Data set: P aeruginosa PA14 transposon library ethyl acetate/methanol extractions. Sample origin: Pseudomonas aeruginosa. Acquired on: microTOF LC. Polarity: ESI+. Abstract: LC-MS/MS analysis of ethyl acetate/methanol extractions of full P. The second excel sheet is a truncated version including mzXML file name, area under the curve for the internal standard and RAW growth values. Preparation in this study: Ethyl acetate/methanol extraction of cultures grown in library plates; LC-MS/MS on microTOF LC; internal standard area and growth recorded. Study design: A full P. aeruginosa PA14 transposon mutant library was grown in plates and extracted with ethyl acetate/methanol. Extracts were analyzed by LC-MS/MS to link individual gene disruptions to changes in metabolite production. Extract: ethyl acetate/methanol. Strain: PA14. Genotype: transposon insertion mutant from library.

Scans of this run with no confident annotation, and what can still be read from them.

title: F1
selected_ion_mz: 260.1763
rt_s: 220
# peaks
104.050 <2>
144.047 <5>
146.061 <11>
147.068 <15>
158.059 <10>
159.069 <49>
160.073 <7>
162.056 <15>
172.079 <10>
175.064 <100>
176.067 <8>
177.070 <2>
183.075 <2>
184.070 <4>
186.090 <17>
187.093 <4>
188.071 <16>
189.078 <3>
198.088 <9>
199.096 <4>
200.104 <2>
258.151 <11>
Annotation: Probably not a sample metabolite as such: calcium adduct ion, CaC15H26N+. Confidence 0.82.

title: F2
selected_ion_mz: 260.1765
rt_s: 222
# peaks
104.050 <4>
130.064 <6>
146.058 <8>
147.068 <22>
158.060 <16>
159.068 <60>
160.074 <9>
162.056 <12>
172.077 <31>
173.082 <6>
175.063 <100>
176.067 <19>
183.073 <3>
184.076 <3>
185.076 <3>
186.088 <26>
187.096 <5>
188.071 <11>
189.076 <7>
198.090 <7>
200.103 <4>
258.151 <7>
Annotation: Probably not a sample metabolite as such: calcium adduct ion, CaC15H26N+. Confidence 0.82.

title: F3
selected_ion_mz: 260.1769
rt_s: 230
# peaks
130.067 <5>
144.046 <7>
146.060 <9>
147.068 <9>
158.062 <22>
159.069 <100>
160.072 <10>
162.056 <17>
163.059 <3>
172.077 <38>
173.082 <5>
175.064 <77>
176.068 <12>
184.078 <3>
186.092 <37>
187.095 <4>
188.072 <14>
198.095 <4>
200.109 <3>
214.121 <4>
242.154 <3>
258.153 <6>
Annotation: Best ion formula, uncertain: C15H22N3O+. The call may need more than this one scan. Confidence 0.71.
Structure candidates for C15H21N3O [M+H]+, most likely first: NC(=O)CCCCCCCc1nc2ccccc2[nH]1 (in silico): 0.11; none of these: 0.89
Annotated peaks: 130.067 C9H8N+ (C6H14N2O lost); 144.046 C9H6NO+ (C6H16N2 lost); 146.060 C9H8NO+ (C6H14N2 lost); 158.062 C10H8NO+ (C5H14N2 lost); 172.077 C11H10NO+ (C4H12N2 lost); 186.092 C12H12NO+ (C3H10N2 lost)

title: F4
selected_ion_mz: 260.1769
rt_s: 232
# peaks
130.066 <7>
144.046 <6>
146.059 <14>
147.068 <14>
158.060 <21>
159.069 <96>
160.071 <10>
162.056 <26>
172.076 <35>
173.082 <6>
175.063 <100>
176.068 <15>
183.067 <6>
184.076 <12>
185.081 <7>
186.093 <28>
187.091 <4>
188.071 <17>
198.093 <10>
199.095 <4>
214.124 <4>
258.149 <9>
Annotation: Best ion formula, uncertain: C15H22N3O+. The call may need more than this one scan. Confidence 0.60.
Structure candidates for C15H21N3O [M+H]+, most likely first: NC(=O)CCCCCCCc1nc2ccccc2[nH]1 (in silico): 0.10; none of these: 0.90
Annotated peaks: 130.066 C9H8N+ (C6H14N2O lost); 144.046 C9H6NO+ (C6H16N2 lost); 146.059 C9H8NO+ (C6H14N2 lost); 158.060 C10H8NO+ (C5H14N2 lost); 172.076 C11H10NO+ (C4H12N2 lost); 186.093 C12H12NO+ (C3H10N2 lost); 214.124 C14H16NO+ (CH6N2 lost)

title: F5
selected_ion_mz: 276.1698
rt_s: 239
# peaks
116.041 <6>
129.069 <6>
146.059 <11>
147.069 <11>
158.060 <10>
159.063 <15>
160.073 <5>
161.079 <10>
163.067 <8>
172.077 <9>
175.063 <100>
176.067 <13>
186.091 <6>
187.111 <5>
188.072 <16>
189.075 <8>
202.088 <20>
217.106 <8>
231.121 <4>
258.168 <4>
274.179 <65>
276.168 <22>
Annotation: Best ion formula, uncertain: C15H22N3O2+. The call may need more than this one scan. Confidence 0.60.
Structure candidates for C15H21N3O2 [M+H]+, most likely first: 3-(4-aminobutyl)-6-benzylpiperazine-2,5-dione, NCCCCC1NC(=O)C(Cc2ccccc2)NC1=O: 0.14; none of these: 0.86
Annotated peaks: 129.069 C10H9+ (C5H13N3O2 lost); 146.059 C9H8NO+ (C6H14N2O lost); 158.060 C10H8NO+ (C5H14N2O lost); 172.077 C11H10NO+ (C4H12N2O lost); 186.091 C12H12NO+ (C3H10N2O lost); 187.111 C13H15O+ (C2H7N3O lost); 188.072 C11H10NO2+ (C4H12N2 lost); 202.088 C12H12NO2+ (C3H10N2 lost); 276.168 C15H22N3O2+ precursor

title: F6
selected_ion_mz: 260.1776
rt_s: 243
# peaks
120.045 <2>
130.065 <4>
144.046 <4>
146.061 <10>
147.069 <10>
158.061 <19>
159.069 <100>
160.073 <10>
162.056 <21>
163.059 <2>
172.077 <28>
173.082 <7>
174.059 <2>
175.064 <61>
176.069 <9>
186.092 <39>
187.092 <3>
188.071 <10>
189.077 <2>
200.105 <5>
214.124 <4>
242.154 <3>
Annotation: Best ion formula, uncertain: C15H22N3O+. The call may need more than this one scan. Confidence 0.70.
Structure candidates for C15H21N3O [M+H]+, most likely first: NC(=O)CCCCCCCc1nc2ccccc2[nH]1 (in silico): 0.11; none of these: 0.89
Annotated peaks: 130.065 C9H8N+ (C6H14N2O lost); 144.046 C9H6NO+ (C6H16N2 lost); 146.061 C9H8NO+ (C6H14N2 lost); 158.061 C10H8NO+ (C5H14N2 lost); 172.077 C11H10NO+ (C4H12N2 lost); 186.092 C12H12NO+ (C3H10N2 lost); 200.105 C13H14NO+ (C2H8N2 lost); 214.124 C14H16NO+ (CH6N2 lost)

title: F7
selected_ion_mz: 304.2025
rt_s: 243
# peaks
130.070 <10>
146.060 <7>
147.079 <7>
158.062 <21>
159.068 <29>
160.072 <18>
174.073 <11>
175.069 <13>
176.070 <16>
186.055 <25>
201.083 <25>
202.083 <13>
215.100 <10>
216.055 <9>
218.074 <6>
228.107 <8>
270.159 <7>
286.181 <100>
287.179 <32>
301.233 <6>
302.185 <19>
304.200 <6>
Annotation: Best ion formula, uncertain: C17H26N3O2+. Some main peaks are unassigned, so the spectrum may be mixed.

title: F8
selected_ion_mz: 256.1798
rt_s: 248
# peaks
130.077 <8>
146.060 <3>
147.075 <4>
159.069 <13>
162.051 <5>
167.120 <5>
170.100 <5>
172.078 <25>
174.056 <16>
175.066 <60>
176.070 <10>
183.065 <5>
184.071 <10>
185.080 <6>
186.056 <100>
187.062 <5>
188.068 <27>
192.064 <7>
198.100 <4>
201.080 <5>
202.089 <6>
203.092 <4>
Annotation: Probably not a sample metabolite as such: calcium adduct ion, CaC12H28N2O+. This scan alone may not settle the call. Confidence 0.77.
